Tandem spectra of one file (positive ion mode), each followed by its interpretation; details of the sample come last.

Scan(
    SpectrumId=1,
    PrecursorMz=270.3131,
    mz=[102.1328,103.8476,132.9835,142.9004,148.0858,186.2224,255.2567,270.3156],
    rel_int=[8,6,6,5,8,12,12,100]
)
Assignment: Composition C18H40N+; not identified further. A better scan would help confirm this. tR 7.4 min.

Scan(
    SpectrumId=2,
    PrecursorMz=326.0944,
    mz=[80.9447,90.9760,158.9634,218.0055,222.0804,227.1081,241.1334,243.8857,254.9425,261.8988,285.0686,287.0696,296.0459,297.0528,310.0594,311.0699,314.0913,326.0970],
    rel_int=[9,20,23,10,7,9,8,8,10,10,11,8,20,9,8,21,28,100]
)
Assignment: Ion formula probably C17H16N3O2S+. A better scan would help confirm this. tR 7.4 min.

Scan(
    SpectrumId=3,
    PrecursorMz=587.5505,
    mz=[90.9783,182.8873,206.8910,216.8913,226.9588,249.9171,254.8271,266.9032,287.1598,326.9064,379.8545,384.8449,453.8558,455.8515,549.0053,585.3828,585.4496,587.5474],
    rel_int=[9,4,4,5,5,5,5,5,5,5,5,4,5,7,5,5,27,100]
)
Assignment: Composition C36H72N2NaO2+; not identified further. Another ion of the same compound would help confirm this. tR 7.4 min.

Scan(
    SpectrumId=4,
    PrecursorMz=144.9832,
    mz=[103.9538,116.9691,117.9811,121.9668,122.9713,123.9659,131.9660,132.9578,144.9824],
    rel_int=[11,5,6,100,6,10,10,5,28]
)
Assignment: Likely inorganic or metal-containing ion. (p = 0.80). tR 7.4 min.

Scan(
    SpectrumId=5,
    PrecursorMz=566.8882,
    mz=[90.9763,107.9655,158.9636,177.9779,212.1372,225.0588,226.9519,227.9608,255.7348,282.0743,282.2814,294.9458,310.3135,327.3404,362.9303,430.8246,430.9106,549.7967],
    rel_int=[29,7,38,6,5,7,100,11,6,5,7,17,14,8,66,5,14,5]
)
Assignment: Likely inorganic or metal-containing ion. (p = 0.80). tR 7.5 min.

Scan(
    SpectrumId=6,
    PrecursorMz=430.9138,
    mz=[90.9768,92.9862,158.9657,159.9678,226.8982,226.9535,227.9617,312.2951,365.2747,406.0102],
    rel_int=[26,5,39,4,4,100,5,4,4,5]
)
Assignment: Likely inorganic or metal-containing ion. (p = 0.80). tR 7.5 min.

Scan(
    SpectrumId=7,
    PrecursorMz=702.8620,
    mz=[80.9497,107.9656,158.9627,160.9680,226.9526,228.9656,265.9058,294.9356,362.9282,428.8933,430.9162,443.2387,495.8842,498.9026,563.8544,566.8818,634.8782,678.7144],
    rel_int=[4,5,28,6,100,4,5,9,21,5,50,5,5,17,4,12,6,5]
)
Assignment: Probably not a sample metabolite as such: salt cluster ion, C10H6O16F6Na9+. (p = 0.91). tR 7.5 min.

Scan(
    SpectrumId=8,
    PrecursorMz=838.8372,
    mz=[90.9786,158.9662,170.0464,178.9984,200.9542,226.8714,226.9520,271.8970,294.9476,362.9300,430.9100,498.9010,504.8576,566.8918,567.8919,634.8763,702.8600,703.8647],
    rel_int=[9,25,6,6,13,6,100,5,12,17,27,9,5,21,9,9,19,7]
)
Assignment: Probably not a sample metabolite as such: salt cluster ion, C12H8O20F6Na11+. (p = 0.77). tR 7.5 min.

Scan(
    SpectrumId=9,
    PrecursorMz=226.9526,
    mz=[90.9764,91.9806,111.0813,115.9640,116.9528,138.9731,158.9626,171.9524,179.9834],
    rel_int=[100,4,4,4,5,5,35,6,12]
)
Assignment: Probably not a sample metabolite as such: salt cluster ion, C3HO4F3Na3+. A better scan would help confirm this. (p = 0.95). tR 7.5 min.

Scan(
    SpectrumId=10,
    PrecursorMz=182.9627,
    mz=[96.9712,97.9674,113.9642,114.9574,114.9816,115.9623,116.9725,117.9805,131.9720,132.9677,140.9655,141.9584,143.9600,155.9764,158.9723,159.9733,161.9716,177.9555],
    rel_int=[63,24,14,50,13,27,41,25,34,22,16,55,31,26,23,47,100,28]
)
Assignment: Likely inorganic or metal-containing ion. (p = 0.80). tR 7.5 min.

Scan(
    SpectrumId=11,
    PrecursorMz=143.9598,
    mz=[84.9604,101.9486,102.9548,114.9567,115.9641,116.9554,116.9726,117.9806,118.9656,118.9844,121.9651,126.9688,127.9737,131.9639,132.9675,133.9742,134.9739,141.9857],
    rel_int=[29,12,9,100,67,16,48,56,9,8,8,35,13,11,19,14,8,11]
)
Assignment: Likely inorganic or metal-containing ion. (p = 0.80). tR 7.5 min.

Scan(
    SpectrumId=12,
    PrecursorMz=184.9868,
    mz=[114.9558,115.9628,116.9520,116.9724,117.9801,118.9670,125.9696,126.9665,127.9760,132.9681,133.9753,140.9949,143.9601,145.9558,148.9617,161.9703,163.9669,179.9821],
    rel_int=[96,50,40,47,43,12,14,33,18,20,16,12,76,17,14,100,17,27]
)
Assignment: Likely inorganic or metal-containing ion. (p = 0.80). tR 7.5 min.

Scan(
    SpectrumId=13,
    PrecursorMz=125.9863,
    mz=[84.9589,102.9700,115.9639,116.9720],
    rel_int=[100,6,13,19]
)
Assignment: Likely inorganic or metal-containing ion. (p = 0.80). tR 7.5 min.

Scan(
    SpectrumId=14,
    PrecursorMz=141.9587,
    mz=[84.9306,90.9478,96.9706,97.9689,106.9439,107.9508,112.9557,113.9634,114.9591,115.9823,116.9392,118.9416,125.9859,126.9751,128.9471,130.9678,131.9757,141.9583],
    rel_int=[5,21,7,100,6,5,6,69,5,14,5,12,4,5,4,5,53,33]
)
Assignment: Likely inorganic or metal-containing ion. (p = 0.80). tR 7.5 min.

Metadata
Organism or sample type: Homo sapiens
Mass spectrometer: maXis
Run type: standard
Data set: DrugMetabolism
MassIVE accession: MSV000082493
